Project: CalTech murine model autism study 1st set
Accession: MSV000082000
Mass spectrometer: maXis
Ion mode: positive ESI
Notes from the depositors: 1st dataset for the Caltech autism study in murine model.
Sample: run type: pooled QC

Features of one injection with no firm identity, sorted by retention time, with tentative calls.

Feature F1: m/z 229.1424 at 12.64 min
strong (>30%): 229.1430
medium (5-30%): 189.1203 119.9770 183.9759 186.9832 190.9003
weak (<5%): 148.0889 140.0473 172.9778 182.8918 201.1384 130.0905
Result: Ion formula probably C12H21O4+. This scan alone may not settle the call.

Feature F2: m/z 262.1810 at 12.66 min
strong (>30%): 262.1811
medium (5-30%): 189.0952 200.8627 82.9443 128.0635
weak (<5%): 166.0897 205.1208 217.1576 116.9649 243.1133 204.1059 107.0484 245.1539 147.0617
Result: Ion formula probably C16H24NO2+. This scan alone may not settle the call.

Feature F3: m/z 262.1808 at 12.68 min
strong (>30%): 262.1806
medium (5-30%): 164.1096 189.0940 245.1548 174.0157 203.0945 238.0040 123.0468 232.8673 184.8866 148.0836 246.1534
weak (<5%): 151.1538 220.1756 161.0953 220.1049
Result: Ion formula probably C16H24NO2+.

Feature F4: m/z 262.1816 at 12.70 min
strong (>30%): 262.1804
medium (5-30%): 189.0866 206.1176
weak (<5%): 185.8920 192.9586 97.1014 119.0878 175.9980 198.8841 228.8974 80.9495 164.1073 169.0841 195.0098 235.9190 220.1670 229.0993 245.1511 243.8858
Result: Ion formula probably C16H24NO2+. This scan alone may not settle the call.

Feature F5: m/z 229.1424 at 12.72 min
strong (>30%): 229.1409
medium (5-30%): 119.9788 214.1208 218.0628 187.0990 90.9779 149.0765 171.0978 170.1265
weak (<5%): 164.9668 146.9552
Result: Ion formula probably C12H21O4+. This scan alone may not settle the call.

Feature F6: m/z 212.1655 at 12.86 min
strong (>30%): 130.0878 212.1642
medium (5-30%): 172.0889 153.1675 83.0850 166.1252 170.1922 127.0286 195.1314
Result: The ion is C12H22NO2+. This scan alone may not settle the call. Much of the strong signal is not assigned to this ion.

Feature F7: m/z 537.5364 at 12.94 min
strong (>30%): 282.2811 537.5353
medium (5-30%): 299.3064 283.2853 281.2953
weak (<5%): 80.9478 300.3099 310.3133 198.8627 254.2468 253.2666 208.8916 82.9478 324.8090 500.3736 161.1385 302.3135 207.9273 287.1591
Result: Ion formula probably C34H69N2O2+. This scan alone may not settle the call.

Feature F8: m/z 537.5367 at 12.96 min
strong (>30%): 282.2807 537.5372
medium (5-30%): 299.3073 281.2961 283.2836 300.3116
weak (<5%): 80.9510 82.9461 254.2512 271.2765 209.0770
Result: Ion formula probably C34H69N2O2+. This scan alone may not settle the call.

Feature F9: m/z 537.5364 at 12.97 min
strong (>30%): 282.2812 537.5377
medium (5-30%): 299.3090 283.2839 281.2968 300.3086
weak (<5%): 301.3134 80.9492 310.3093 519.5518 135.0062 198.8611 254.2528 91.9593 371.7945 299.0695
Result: Ion formula probably C34H69N2O2+. This scan alone may not settle the call.

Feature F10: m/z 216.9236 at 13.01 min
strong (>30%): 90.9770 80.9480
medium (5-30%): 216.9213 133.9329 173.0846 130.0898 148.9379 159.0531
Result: Reads as salt cluster ion (C2O2ClF3Na3+). (p = 0.97)

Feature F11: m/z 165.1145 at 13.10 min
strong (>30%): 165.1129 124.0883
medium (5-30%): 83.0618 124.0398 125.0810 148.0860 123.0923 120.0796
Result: Ion formula probably C8H13N4+. This scan alone may not settle the call.

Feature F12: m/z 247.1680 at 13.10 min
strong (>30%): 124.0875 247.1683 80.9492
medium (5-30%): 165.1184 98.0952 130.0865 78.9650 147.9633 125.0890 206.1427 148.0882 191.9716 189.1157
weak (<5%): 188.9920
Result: The ion at 124.0875 would be the monomer if this is a proton-bound dimer.

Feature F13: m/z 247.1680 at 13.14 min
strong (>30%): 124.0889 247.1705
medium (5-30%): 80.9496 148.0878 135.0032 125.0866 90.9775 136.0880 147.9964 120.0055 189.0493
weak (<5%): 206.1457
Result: Ion formula probably C16H23O2+. (p = 0.54).
Assigned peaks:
- m/z 148.0878 C10H12O+•
- m/z 247.1705 C16H23O2+ precursor

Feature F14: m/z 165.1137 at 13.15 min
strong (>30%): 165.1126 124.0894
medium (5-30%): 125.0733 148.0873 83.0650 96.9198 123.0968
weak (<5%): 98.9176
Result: The ion is C8H13N4+. This scan alone may not settle the call.

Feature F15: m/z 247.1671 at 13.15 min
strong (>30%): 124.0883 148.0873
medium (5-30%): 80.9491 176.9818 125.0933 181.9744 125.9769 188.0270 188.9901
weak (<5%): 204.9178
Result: Ion formula probably C16H23O2+. (p = 0.54).
Assigned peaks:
- m/z 148.0873 C10H12O+•

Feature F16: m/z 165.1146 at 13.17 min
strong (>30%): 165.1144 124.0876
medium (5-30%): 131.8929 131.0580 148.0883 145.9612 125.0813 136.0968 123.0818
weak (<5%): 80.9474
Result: Precursor loses NH3 to 148.0883.

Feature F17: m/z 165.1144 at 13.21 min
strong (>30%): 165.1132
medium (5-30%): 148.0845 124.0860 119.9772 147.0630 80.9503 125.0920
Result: Ion formula probably C8H13N4+. This scan alone may not settle the call.

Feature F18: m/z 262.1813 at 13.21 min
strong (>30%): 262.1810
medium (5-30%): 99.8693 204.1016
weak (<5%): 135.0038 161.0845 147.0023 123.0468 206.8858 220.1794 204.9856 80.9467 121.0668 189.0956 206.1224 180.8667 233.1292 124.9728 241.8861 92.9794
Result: Ion formula probably C16H24NO2+. This scan alone may not settle the call.

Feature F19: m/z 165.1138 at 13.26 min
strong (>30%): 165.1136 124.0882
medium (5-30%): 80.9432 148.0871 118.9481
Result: Ion formula probably C8H13N4+. This scan alone may not settle the call.
